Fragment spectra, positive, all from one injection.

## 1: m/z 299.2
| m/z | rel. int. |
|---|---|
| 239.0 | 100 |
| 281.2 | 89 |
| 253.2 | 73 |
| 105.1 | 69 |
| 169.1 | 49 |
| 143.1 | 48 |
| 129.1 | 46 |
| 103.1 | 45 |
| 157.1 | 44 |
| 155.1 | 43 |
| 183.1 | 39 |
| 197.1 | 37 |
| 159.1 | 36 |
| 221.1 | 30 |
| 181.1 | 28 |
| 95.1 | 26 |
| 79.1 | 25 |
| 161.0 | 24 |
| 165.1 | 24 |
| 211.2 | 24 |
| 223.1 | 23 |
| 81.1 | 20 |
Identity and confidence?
Composition C20H27O2+; not identified further. Eluted at 2.1 min.

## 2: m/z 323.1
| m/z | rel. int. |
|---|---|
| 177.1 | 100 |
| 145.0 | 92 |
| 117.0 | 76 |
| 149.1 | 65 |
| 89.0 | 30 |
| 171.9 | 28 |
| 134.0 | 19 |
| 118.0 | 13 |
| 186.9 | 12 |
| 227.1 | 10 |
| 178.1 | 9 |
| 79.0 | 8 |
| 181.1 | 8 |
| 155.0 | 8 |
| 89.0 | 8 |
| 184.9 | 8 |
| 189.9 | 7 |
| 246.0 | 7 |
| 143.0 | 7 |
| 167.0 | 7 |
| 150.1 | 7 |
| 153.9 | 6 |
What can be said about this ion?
Likely formula C16H18O7 ([M+H]+, ion C16H19O7+). Eluted at 2.2 min.

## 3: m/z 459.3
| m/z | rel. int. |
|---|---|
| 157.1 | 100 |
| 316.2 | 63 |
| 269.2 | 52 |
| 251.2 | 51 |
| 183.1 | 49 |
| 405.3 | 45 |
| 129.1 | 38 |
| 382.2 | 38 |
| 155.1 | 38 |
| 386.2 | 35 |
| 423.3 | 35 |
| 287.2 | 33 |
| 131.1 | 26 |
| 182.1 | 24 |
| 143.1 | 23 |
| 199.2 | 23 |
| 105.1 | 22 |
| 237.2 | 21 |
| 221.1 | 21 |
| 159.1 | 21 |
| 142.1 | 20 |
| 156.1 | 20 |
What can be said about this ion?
Ion formula probably C28H43O5+. Eluted at 3.1 min.
Structure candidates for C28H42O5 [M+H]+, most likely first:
  Sominone, CC1=C(CO)C(=O)OC(C(C)C2CCC3C4CC=C5CC(O)CC(O)C5(C)C4CCC23C)C1 19%
  CC(C1CC=C(CO)C2OC2O1)C1CCC2C3CC=C4CC(O)CC(O)C4(C)C3CCC12C 4%
  none of these 77%

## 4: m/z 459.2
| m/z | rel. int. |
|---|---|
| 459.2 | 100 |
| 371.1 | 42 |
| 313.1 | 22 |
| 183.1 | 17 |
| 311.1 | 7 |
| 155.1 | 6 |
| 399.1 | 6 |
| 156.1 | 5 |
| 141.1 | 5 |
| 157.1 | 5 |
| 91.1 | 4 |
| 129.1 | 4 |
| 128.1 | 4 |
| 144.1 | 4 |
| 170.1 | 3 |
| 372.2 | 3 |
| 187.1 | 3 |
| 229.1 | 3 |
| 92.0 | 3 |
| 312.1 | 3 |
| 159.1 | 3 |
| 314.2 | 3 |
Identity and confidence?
Ion formula probably C22H28NaO9+. Eluted at 3.2 min.

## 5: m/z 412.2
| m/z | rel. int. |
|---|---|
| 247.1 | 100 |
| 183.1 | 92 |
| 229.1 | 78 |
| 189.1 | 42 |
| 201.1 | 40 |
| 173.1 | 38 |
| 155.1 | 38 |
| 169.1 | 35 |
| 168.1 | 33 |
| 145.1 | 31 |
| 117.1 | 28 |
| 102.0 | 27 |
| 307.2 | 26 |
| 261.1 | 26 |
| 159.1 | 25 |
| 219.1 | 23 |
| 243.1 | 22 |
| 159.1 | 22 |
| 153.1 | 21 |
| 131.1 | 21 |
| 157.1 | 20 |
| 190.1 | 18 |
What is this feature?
Likely formula C21H30O7 ([M+NH4]+, ion C21H34NO7+). Class: Prenol lipids. Eluted at 3.2 min.
Structure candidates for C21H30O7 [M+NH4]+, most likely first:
  C=C1C(=O)OC2CC(COC(=O)C(C)C)=C(C(C)CCCOC(C)=O)C(O)C12 19%
  C=C1C(=O)OC2CC(COC(=O)C(C)C)=C(C(C)CCCO)C(OC(C)=O)C12 8%
  Athrolide B, C=C1C(=O)OC2CC(C)C3C(OC(=O)C(C)C)CC(OC(C)=O)C3(C)C(O)C12 5%
  none of these 68%

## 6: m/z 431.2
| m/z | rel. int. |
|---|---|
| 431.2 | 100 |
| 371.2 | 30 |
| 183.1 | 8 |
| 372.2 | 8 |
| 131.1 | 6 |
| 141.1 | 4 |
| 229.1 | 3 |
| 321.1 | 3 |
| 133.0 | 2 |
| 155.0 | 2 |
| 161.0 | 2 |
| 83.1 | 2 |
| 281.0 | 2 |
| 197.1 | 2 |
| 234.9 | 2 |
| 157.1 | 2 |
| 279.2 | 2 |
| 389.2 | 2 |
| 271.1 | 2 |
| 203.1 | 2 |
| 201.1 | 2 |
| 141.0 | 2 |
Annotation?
Ion formula probably C22H32NaO7+. Eluted at 3.3 min.

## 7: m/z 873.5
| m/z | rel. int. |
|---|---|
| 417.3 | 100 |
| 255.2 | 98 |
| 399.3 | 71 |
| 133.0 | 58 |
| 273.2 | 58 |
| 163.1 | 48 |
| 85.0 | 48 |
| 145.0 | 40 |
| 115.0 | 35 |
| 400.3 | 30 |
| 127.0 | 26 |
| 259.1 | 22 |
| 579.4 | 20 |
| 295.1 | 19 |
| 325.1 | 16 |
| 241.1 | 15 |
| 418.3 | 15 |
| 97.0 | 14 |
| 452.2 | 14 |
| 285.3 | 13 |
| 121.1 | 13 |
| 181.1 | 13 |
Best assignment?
Tentatively CC1CCC2(OC1)OC1CC3C4CCC5CC(OC6OC(CO)C(OC7OCC(O)C(O)C7O)C(O)C6OC6OC(CO)C(O)C(O)C6O)CCC5(C)C4CCC3(C)C1C2C or a related isomer (C44H72O17, [M+H]+). Eluted at 3.4 min.
Structure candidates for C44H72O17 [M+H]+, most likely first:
  CC1CCC2(OC1)OC1CC3C4CCC5CC(OC6OC(COC7OCC(O)C(O)C7O)C(OC7OC(CO)C(O)C(O)C7O)C(O)C6O)CCC5(C)C4CCC3(C)C1C2C 19%
  CC1CCC2(OC1)OC1CC3C4CCC5CC(OC6OC(COC7OCC(O)C(O)C7O)C(O)C(O)C6OC6OC(CO)C(O)C(O)C6O)CCC5(C)C4CCC3(C)C1C2C 12%
  CC1CCC2(OC1)OC1CC3C4CCC5CC(OC6OC(CO)C(O)C(OC7OCC(O)C(O)C7O)C6OC6OC(CO)C(O)C(O)C6O)CCC5(C)C4CCC3(C)C1C2C 7%
  CC1CCC2(OC1)OC1CC3C4CCC5CC(OC6OC(CO)C(OC7OCC(O)C(O)C7O)C(O)C6OC6OC(CO)C(O)C(O)C6O)CCC5(C)C4CCC3(C)C1C2C 5%
  none of these 57%

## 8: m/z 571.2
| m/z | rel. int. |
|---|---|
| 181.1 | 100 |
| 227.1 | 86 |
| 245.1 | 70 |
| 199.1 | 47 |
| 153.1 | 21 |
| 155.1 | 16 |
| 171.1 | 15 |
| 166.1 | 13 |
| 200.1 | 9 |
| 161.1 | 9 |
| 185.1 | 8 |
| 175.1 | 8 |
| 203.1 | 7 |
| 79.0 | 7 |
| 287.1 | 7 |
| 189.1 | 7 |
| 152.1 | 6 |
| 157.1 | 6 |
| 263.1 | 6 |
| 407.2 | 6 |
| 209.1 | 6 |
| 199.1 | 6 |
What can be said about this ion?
Ion formula probably C30H35O11+. Eluted at 3.5 min.

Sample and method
Instrument: Maxis II HD Bruker q-TOF
Run details: run type: standard
Title: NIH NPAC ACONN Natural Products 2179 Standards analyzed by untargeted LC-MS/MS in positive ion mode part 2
